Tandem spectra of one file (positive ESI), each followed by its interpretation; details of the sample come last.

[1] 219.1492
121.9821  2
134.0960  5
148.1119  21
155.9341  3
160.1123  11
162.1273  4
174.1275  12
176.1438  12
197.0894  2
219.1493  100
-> C13H19N2O+; most likely C13H18N2O as [M+H]+. No structure assigned. Eluted at 9.4 min.
Assigned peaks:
  219.1493: C13H19N2O+ (precursor)
  176.1438: C12H18N+
  174.1275: C12H16N+
  162.1273: C11H16N+
  160.1123: C11H14N+
  148.1119: C10H14N+
  134.0960: C9H12N+

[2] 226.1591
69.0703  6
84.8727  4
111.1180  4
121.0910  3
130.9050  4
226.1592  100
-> Best ion formula, uncertain: C16H20N+. Eluted at 9.5 min.

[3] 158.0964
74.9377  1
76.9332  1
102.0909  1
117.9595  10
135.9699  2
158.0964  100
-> Reads as inorganic or metal-containing ion. Eluted at 9.5 min.

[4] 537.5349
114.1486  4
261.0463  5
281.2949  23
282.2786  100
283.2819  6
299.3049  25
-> Tentatively N-[2-(hexadecanoylamino)ethyl]hexadecanamide, CCCCCCCCCCCCCCCC(=O)NCCNC(=O)CCCCCCCCCCCCCCC or a related isomer (C34H68N2O2, [M+H]+). Eluted at 9.5 min.
Assigned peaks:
  299.3049: C18H39N2O+
  282.2786: C18H36NO+
  281.2949: C18H37N2+
Chance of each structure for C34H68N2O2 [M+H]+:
  N-[2-(hexadecanoylamino)ethyl]hexadecanamide, CCCCCCCCCCCCCCCC(=O)NCCNC(=O)CCCCCCCCCCCCCCC 68%
  something else 32%

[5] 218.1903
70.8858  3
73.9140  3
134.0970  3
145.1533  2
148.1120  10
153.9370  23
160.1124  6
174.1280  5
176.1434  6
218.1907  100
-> C15H24N+; most likely C15H23N as [M+H]+. No structure assigned. Eluted at 9.5 min.

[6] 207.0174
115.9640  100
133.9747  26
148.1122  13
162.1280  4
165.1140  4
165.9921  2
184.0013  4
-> Reads as inorganic or metal-containing ion. Eluted at 9.5 min.

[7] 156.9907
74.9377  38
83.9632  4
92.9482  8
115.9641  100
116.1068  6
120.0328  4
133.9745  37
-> Reads as inorganic or metal-containing ion. Eluted at 9.6 min.

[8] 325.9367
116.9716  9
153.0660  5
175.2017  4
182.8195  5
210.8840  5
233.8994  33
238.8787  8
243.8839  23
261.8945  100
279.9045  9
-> Reads as inorganic or metal-containing ion. Eluted at 9.6 min.

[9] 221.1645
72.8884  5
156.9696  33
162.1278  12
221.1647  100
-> Best ion formula, uncertain: C13H21N2O+. Eluted at 9.6 min.

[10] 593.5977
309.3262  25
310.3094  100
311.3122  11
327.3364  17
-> [M+H]+ of C38H76N2O2; probably CCCCCCCCCCCCCCCCCC(=O)NCCNC(=O)CCCCCCCCCCCCCCCCC or a near isomer. Class: Fatty Acyls. Eluted at 9.6 min.
Assigned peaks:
  327.3364: C20H43N2O+
  310.3094: C20H40NO+
  309.3262: C20H41N2+
Chance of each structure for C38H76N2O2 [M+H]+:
  CCCCCCCCCCCCCCCCCC(=O)NCCNC(=O)CCCCCCCCCCCCCCCCC 75%
  something else 25%

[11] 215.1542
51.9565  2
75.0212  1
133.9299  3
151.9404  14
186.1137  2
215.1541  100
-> Reads as inorganic or metal-containing ion. A better scan would help confirm this. Eluted at 9.7 min.

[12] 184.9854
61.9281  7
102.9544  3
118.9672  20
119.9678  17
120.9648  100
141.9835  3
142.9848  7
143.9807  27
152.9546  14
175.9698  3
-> Reads as inorganic or metal-containing ion. Eluted at 9.7 min.

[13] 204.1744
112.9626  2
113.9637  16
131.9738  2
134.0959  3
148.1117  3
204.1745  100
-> Best ion formula, uncertain: C14H22N+. Eluted at 9.7 min.

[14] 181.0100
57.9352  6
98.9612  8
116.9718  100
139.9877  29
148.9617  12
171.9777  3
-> Reads as inorganic or metal-containing ion. Eluted at 9.8 min.

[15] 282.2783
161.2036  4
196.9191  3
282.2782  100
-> Best ion formula, uncertain: C18H36NO+. A better scan would help confirm this. Eluted at 10.0 min.

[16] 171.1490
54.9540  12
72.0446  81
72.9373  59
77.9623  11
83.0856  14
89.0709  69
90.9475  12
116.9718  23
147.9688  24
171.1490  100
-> [M+H]+ of C9H18N2O; best candidate, uncertain: 3-Cyclohexyl-1,1-dimethylurea, CN(C)C(=O)NC1CCCCC1. Eluted at 10.0 min.
Assigned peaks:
  171.1490: C9H19N2O+ (precursor)
  89.0709: C3H9N2O+
  83.0856: C6H11+
  72.0446: C3H6NO+
Chance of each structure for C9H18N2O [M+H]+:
  3-Cyclohexyl-1,1-dimethylurea, CN(C)C(=O)NC1CCCCC1 57%
  something else 43%

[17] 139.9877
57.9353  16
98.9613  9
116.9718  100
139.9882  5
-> Reads as inorganic or metal-containing ion. Eluted at 10.0 min.

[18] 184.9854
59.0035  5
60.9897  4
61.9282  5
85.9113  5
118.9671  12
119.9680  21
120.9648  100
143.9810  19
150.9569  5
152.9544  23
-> Reads as inorganic or metal-containing ion. Eluted at 10.1 min.

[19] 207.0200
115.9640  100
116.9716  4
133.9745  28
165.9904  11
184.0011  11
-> Reads as inorganic or metal-containing ion. A better scan would help confirm this. Eluted at 10.1 min.

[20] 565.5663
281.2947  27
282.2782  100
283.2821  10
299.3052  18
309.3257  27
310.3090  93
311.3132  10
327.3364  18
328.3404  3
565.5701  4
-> [M+H]+ of C36H72N2O2; probably N-[2-(hexadecanoylamino)ethyl]octadecanamide, CCCCCCCCCCCCCCCCCC(=O)NCCNC(=O)CCCCCCCCCCCCCCC or a near isomer. Eluted at 10.1 min.
Assigned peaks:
  565.5701: C36H73N2O2+ (precursor)
  327.3364: C20H43N2O+
  310.3090: C20H40NO+
  309.3257: C20H41N2+
  299.3052: C18H39N2O+
  282.2782: C18H36NO+
  281.2947: C18H37N2+
Chance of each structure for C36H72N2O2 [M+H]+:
  N-[2-(hexadecanoylamino)ethyl]octadecanamide, CCCCCCCCCCCCCCCCCC(=O)NCCNC(=O)CCCCCCCCCCCCCCC 73%
  something else 27%

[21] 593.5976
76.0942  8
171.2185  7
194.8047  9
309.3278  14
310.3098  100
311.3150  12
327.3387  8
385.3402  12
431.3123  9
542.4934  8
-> Tentatively CCCCCCCCCCCCCCCCCC(=O)NCCNC(=O)CCCCCCCCCCCCCCCCC or a related isomer (C38H76N2O2, [M+H]+). A better scan would help confirm this. Eluted at 10.2 min.
Assigned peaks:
  310.3098: C20H40NO+
Chance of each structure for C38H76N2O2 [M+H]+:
  CCCCCCCCCCCCCCCCCC(=O)NCCNC(=O)CCCCCCCCCCCCCCCCC 61%
  N-(2-aminoethyl)-N-octadecanoyloctadecanamide, CCCCCCCCCCCCCCCCCC(=O)N(CCN)C(=O)CCCCCCCCCCCCCCCCC 4%
  something else 35%

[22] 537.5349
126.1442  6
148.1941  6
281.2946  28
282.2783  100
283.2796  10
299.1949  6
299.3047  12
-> Tentatively N-[2-(hexadecanoylamino)ethyl]hexadecanamide, CCCCCCCCCCCCCCCC(=O)NCCNC(=O)CCCCCCCCCCCCCCC or a related isomer (C34H68N2O2, [M+H]+). Eluted at 10.2 min.
Assigned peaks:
  299.3047: C18H39N2O+
  282.2783: C18H36NO+
  281.2946: C18H37N2+
Chance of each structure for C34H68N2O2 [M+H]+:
  N-[2-(hexadecanoylamino)ethyl]hexadecanamide, CCCCCCCCCCCCCCCC(=O)NCCNC(=O)CCCCCCCCCCCCCCC 67%
  something else 33%

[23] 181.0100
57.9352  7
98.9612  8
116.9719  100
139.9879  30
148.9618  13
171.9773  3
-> Reads as inorganic or metal-containing ion. Eluted at 10.4 min.

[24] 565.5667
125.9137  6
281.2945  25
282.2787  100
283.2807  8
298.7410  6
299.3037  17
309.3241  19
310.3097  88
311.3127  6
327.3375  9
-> [M+H]+ of C36H72N2O2; probably N-[2-(hexadecanoylamino)ethyl]octadecanamide, CCCCCCCCCCCCCCCCCC(=O)NCCNC(=O)CCCCCCCCCCCCCCC or a near isomer. Eluted at 10.6 min.
Assigned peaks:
  327.3375: C20H43N2O+
  310.3097: C20H40NO+
  282.2787: C18H36NO+
  281.2945: C18H37N2+
Chance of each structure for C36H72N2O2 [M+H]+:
  N-[2-(hexadecanoylamino)ethyl]octadecanamide, CCCCCCCCCCCCCCCCCC(=O)NCCNC(=O)CCCCCCCCCCCCCCC 73%
  something else 27%

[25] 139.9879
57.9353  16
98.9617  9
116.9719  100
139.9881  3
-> Reads as inorganic or metal-containing ion. Eluted at 10.7 min.

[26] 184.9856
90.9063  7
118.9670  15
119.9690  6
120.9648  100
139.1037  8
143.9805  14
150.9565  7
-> Reads as inorganic or metal-containing ion. Eluted at 10.7 min.

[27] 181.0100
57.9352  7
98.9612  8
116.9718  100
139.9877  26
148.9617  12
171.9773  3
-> Reads as inorganic or metal-containing ion. Eluted at 10.9 min.

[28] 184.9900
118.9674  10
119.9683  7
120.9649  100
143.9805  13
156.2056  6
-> Reads as inorganic or metal-containing ion. Eluted at 11.1 min.

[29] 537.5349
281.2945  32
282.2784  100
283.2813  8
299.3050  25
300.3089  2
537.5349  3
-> Tentatively N-[2-(hexadecanoylamino)ethyl]hexadecanamide, CCCCCCCCCCCCCCCC(=O)NCCNC(=O)CCCCCCCCCCCCCCC or a related isomer (C34H68N2O2, [M+H]+). Class: Fatty Acyls. Eluted at 11.3 min.
Assigned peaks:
  537.5349: C34H69N2O2+ (precursor)
  299.3050: C18H39N2O+
  282.2784: C18H36NO+
  281.2945: C18H37N2+
Chance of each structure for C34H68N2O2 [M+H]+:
  N-[2-(hexadecanoylamino)ethyl]hexadecanamide, CCCCCCCCCCCCCCCC(=O)NCCNC(=O)CCCCCCCCCCCCCCC 68%
  something else 32%

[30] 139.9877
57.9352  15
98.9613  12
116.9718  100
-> Reads as inorganic or metal-containing ion. Eluted at 11.4 min.

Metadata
Species: Rattus norvegicus
Acquired on: Q Exactive
Preparation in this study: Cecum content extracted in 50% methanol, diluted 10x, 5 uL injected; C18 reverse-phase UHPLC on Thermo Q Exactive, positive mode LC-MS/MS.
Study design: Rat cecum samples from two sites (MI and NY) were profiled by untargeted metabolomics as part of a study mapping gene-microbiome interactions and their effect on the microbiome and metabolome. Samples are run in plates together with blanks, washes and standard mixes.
Run details: extract: 50% MeOH; setting: site MI; material: cecum; method: C18 reverse phase, positive mode, Q Exactive
Data set: CMI - SEED - Cecum Metabolomics
Repository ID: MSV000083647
